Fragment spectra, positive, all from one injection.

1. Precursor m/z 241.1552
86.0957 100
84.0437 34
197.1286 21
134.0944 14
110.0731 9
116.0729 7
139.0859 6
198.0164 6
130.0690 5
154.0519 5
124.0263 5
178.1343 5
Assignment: Tentative composition C12H21N2O3+. Observed at 2.4 min.
Peak formulas, by exact mass: 197.1286 C10H17N2O2+ (loss of C2H4O) | 139.0859 C7H11N2O+ | 86.0957 C5H12N+ | 84.0437 C4H6NO+

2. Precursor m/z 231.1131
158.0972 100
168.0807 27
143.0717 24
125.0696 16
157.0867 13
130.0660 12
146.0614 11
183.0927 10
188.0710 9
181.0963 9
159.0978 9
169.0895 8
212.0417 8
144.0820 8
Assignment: Ion formula C13H15N2O2+; adduct and structure open. This scan alone may not settle the call. Observed at 2.4 min.

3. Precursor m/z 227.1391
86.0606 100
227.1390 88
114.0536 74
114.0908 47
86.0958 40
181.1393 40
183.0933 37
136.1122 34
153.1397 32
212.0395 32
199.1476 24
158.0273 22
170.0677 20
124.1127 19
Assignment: Ion formula C11H19N2O3+; adduct and structure open. Observed at 2.5 min.

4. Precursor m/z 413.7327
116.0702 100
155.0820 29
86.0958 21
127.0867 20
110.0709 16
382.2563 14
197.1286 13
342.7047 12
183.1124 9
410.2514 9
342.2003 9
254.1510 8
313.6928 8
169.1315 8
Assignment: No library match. No confident formula. Fragments with one fitting formula: 127.0867 C6H11N2O+, 116.0702 C5H10NO2+, 110.0709 C5H8N3+, 86.0958 C5H12N+. Often a marker: 110.0709 (histidine immonium), 86.0958 (leucine or isoleucine immonium); isomers are possible. Observed at 2.5 min.

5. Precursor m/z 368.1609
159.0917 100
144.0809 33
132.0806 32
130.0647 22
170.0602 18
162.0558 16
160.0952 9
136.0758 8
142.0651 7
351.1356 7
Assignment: [M+H]+ of C20H21N3O4; a weak lead is Tryptophyltyrosine, NC(Cc1c[nH]c2ccccc12)C(=O)NC(Cc1ccc(O)cc1)C(=O)O or something close to it. Class: Carboxylic acids and derivatives. Observed at 2.5 min.
Structure candidates for C20H21N3O4 [M+H]+, most likely first: Tryptophyltyrosine, NC(Cc1c[nH]c2ccccc12)C(=O)NC(Cc1ccc(O)cc1)C(=O)O (0.70) | YW dipeptide, NC(Cc1ccc(O)cc1)C(=O)NC(Cc1c[nH]c2ccccc12)C(=O)O (0.04) | something else (0.26)
Peak formulas, by exact mass: 170.0602 C11H8NO+ | 159.0917 C10H11N2+ | 144.0809 C10H10N+ | 142.0651 C10H8N+ | 136.0758 C8H10NO+ | 132.0806 C9H10N+ | 130.0647 C9H8N+

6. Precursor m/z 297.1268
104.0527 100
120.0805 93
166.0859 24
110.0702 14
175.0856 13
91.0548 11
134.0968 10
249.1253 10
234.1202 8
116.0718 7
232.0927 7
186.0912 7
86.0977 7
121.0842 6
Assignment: [M+H]+ of C14H20N2O3S; probably H-Met-Phe-OH, CSCCC(N)C(=O)NC(Cc1ccccc1)C(=O)O or a near isomer. Observed at 2.5 min.
Structure candidates for C14H20N2O3S [M+H]+, most likely first: H-Met-Phe-OH, CSCCC(N)C(=O)NC(Cc1ccccc1)C(=O)O (0.47) | something else (0.53)
Peak formulas, by exact mass: 186.0912 C12H12NO+ | 175.0856 C10H11N2O+ | 166.0859 C9H12NO2+ | 134.0968 C9H12N+ | 120.0805 C8H10N+ | 104.0527 C4H10NS+ | 91.0548 C7H7+

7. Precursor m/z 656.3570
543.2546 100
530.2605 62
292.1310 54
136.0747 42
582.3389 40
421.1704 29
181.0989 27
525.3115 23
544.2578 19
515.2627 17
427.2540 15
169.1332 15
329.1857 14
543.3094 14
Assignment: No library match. No confident formula. Observed at 2.5 min.

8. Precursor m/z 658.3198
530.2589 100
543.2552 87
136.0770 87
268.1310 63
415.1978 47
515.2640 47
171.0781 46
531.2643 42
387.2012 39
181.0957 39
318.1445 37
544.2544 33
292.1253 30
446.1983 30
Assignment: Likely formula C31H43N7O9 ([M+H]+, ion C31H44N7O9+). Class: Polypeptides. This scan alone may not settle the call. Observed at 2.5 min.
Peak formulas, by exact mass: 446.1983 C16H28N7O8+ | 292.1253 C9H18N5O6+ | 268.1310 C13H14N7+ | 171.0781 C10H9N3+•

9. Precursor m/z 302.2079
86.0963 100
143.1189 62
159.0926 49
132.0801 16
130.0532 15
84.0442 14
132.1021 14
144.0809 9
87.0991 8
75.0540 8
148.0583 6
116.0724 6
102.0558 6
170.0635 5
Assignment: Likely formula C14H27N3O4 ([M+H]+, ion C14H28N3O4+). This scan alone may not settle the call. Observed at 2.5 min.
Structure candidates for C14H27N3O4 [M+H]+, most likely first: Gly-Ile-Ile, CCC(C)C(NC(=O)C(NC(=O)CN)C(C)CC)C(=O)O (0.25) | Gly-Leu-Ile, CCC(C)C(NC(=O)C(CC(C)C)NC(=O)CN)C(=O)O (0.09) | Gly-Ile-Leu, CCC(C)C(NC(=O)CN)C(=O)NC(CC(C)C)C(=O)O (0.06) | Ile-Gly-Ile, CCC(C)C(N)C(=O)NCC(=O)NC(C(=O)O)C(C)CC (0.05) | Ala-Val-Ile, CCC(C)C(NC(=O)C(NC(=O)C(C)N)C(C)C)C(=O)O (0.04) | something else (0.51)
Peak formulas, by exact mass: 144.0809 C10H10N+ | 132.1021 C6H14NO2+ | 132.0801 C9H10N+ | 130.0532 C8H6N2+• | 86.0963 C5H12N+ | 84.0442 C4H6NO+

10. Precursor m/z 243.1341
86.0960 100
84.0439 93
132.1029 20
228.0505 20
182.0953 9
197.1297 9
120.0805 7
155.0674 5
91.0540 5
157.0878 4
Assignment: Likely formula C11H18N2O4 ([M+H]+, ion C11H19N2O4+). This scan alone may not settle the call. Observed at 2.5 min.
Structure candidates, most likely first: Pyroglutamylleucine, CC(C)CC(NC(=O)C1CCC(=O)N1)C(=O)O as [M+H]+ (0.12) | PyroglutamylIsoleucine, CCC(C)C(NC(=O)C1CCC(=O)N1)C(=O)O as [M+H]+ (0.06) | gamma-Glu-Ile, CCC(C)C(NC(=O)CCC(N)C(=O)O)C(=O)O as [M+H-H2O]+ (0.04) | something else (0.78)
Peak formulas, by exact mass: 120.0805 C8H10N+ | 91.0540 C7H7+ | 86.0960 C5H12N+ | 84.0439 C4H6NO+

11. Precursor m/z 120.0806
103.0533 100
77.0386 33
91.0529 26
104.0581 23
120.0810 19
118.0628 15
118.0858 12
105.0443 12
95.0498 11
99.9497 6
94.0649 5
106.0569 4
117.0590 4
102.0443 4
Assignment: Ion formula C8H10N+; adduct and structure open. This scan alone may not settle the call. Observed at 2.5 min.
Peak formulas, by exact mass: 120.0810 precursor | 103.0533 C8H7+ (loss of NH3) | 94.0649 C6H8N+ (loss of C2H2) | 77.0386 C6H5+ (loss of C2H5N)

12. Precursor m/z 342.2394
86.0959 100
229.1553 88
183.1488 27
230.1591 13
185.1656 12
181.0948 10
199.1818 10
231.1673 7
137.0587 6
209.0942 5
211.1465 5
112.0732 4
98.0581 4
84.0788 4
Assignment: Likely formula C17H31N3O4 ([M+H]+, ion C17H32N3O4+). Observed at 2.6 min.
Structure candidates for C17H31N3O4 [M+H]+, most likely first: diprotin A, CCC(C)C(N)C(=O)N1CCCC1C(=O)NC(C(=O)O)C(C)CC (0.21) | Ile-Pro-Leu, CCC(C)C(N)C(=O)N1CCCC1C(=O)NC(CC(C)C)C(=O)O (0.05) | Leu-Pro-Ile, CCC(C)C(NC(=O)C1CCCN1C(=O)C(N)CC(C)C)C(=O)O (0.05) | something else (0.69)
Peak formulas, by exact mass: 229.1553 C11H21N2O3+ | 211.1465 C16H19+ | 183.1488 C10H19N2O+ | 137.0587 C8H9O2+ | 86.0959 C5H12N+

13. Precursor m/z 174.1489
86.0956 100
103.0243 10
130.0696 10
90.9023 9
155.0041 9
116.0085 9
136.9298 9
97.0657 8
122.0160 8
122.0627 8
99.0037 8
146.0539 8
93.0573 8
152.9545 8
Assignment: Likely formula C9H19NO2 ([M+H]+, ion C9H20NO2+). Observed at 2.6 min.
Peak formulas, by exact mass: 86.0956 C5H12N+ (loss of C4H8O2)

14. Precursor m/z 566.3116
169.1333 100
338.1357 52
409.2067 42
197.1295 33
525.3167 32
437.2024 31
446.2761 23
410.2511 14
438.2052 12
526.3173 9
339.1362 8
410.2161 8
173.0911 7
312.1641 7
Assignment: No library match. No confident formula. Fragments with one fitting formula: 173.0911 C7H13N2O3+. Observed at 2.6 min.

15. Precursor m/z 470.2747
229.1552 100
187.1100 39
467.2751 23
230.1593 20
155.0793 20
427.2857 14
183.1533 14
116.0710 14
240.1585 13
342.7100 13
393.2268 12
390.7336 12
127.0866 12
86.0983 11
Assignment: Tentative composition C24H40NO8+. This scan alone may not settle the call. Some main peaks are unassigned, so the spectrum may be mixed. Observed at 2.7 min.

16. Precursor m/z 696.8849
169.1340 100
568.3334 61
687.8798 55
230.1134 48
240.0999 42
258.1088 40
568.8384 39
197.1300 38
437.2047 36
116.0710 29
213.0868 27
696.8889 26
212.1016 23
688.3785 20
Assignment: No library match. No confident formula. Fragments with one fitting formula: 169.1340 C9H17N2O+, 116.0710 C5H10NO2+. Observed at 2.7 min.

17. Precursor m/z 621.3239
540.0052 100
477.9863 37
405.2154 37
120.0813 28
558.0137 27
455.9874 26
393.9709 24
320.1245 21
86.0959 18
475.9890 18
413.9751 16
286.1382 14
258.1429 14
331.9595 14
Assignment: Likely formula C29H44N6O9 ([M+H]+, ion C29H45N6O9+). Some main peaks are unassigned, so the spectrum may be mixed. Observed at 2.7 min.

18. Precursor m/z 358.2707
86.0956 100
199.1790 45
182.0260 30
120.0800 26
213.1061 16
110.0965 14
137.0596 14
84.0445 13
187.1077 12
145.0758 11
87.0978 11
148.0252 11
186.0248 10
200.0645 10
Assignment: Likely formula C18H35N3O4 ([M+H]+, ion C18H36N3O4+). This scan alone may not settle the call. Observed at 2.7 min.
Structure candidates for C18H35N3O4 [M+H]+, most likely first: Leu-leu-leu, CC(C)CC(N)C(=O)NC(CC(C)C)C(=O)NC(CC(C)C)C(=O)O (0.28) | Ile-Ile-Ile, CCC(C)C(N)C(=O)NC(C(=O)NC(C(=O)O)C(C)CC)C(C)CC (0.11) | Leu-Ile-Ile, CCC(C)C(NC(=O)C(NC(=O)C(N)CC(C)C)C(C)CC)C(=O)O (0.06) | Leu-Leu-Ile, CCC(C)C(NC(=O)C(CC(C)C)NC(=O)C(N)CC(C)C)C(=O)O (0.05) | Leu-Ile-Leu, CCC(C)C(NC(=O)C(N)CC(C)C)C(=O)NC(CC(C)C)C(=O)O (0.03) | something else (0.47)
Peak formulas, by exact mass: 199.1790 C11H23N2O+ | 187.1077 C8H15N2O3+ | 145.0758 C9H9N2+ | 137.0596 C8H9O2+ | 120.0800 C8H10N+ | 110.0965 C7H12N+ | 86.0956 C5H12N+ | 84.0445 C4H6NO+

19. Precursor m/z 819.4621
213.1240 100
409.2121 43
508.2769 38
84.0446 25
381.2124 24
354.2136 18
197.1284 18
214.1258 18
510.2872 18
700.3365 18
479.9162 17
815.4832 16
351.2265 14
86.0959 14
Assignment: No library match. No confident formula. Fragments with one fitting formula: 86.0959 C5H12N+, 84.0446 C4H6NO+. Often a marker: 84.0446 (glutamate or glutamine fragment); isomers are possible. Observed at 2.7 min.

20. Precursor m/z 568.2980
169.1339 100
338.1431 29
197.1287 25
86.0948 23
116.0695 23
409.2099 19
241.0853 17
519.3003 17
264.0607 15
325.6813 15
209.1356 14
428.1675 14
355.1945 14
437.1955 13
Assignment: Tentative composition C26H42N5O9+. This scan alone may not settle the call. Observed at 2.8 min.
Peak formulas, by exact mass: 437.1955 C24H27N3O5+• | 409.2099 C24H29N2O4+ | 355.1945 C15H31O9+ | 338.1431 C13H24NO9+ | 264.0607 C11H10N3O5+ | 241.0853 C15H13O3+ | 197.1287 C10H17N2O2+ | 169.1339 C9H17N2O+ | 116.0695 C5H10NO2+

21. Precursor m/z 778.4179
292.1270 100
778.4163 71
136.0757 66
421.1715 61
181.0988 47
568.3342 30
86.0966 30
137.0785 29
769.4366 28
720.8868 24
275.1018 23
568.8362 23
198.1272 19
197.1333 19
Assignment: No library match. No confident formula. Fragments with one fitting formula: 136.0757 C8H10NO+, 86.0966 C5H12N+. Often a marker: 136.0757 (tyrosine immonium), 86.0966 (leucine or isoleucine immonium); isomers are possible. Observed at 2.8 min.

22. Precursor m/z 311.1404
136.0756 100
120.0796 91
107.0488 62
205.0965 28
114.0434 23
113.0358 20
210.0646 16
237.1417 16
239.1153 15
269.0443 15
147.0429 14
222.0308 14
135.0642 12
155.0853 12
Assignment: Likely formula C18H18N2O3 ([M+H]+, ion C18H19N2O3+). This scan alone may not settle the call. Observed at 2.8 min.
Structure candidates for C18H18N2O3 [M+H]+, most likely first: cyclo(L-Tyr-Phe), O=C1NC(Cc2ccc(O)cc2)C(=O)NC1Cc1ccccc1 (0.16) | something else (0.84)
Peak formulas, by exact mass: 205.0965 C11H13N2O2+ | 155.0853 C12H11+ | 147.0429 C9H7O2+ | 136.0756 C8H10NO+ | 120.0796 C8H10N+ | 107.0488 C7H7O+

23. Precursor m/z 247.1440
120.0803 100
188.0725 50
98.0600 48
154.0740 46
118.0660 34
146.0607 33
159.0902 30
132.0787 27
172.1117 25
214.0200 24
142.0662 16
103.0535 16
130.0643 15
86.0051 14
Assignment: Tentative composition C14H19N2O2+. Observed at 2.8 min.
Peak formulas, by exact mass: 172.1117 C12H14N+ (loss of C2H5NO2) | 154.0740 C7H10N2O2+• | 146.0607 C9H8NO+ | 130.0643 C9H8N+ | 120.0803 C8H10N+ | 103.0535 C8H7+ | 98.0600 C5H8NO+

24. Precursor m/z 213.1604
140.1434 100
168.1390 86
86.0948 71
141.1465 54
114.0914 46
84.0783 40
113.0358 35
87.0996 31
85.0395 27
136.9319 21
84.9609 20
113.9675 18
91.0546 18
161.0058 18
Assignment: Tentatively Brivaracetam, CCCC1CC(=O)N(C(CC)C(N)=O)C1 (C11H20N2O2, [M+H]+). Some main peaks are unassigned, so the spectrum may be mixed. Observed at 2.9 min.

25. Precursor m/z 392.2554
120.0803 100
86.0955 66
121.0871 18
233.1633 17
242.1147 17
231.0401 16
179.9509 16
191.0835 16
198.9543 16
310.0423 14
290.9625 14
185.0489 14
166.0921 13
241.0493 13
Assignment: Tentative composition C21H34N3O4+. Observed at 2.9 min.

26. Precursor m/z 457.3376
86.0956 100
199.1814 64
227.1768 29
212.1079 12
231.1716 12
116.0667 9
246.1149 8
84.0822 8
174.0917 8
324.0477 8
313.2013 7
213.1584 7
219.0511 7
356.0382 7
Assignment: Likely formula C23H44N4O5 ([M+H]+, ion C23H45N4O5+). This scan alone may not settle the call. Observed at 2.9 min.
Peak formulas, by exact mass: 313.2013 C17H29O5+ | 231.1716 C14H21N3+• | 213.1584 C11H21N2O2+ | 174.0917 C11H12NO+ | 86.0956 C5H12N+

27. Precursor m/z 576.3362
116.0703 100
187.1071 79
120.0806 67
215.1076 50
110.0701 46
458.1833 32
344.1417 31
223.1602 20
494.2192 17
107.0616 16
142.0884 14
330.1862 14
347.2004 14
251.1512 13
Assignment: Tentative composition C29H46N5O7+. This scan alone may not settle the call. Observed at 3.0 min.
Peak formulas, by exact mass: 187.1071 C8H15N2O3+ | 120.0806 C8H10N+ | 116.0703 C5H10NO2+ | 110.0701 C5H8N3+

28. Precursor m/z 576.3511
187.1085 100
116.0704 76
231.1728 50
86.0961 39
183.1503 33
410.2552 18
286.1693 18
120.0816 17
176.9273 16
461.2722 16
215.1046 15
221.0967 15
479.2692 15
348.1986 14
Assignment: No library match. Formula candidates: C30H51NNaO8+ 0.12. Fragments with one fitting formula: 116.0704 C5H10NO2+, 86.0961 C5H12N+. Often a marker: 86.0961 (leucine or isoleucine immonium); isomers are possible. Observed at 3.0 min.

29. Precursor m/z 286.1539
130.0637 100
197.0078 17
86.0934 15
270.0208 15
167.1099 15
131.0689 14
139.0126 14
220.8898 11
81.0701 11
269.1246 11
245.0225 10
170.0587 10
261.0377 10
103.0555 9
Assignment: Ion formula C16H20N3O2+; adduct and structure open. This scan alone may not settle the call. Observed at 3.0 min.

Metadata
Organism: Treponema denticola
Instrument: maXis
Time: 72 h anaerobic incubation
Strain: Treponema denticola AL_2
Medium: fecal culture medium with bile salts
Method: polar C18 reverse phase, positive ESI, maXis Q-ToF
Extract: methanol
Material: bacterial culture
Title: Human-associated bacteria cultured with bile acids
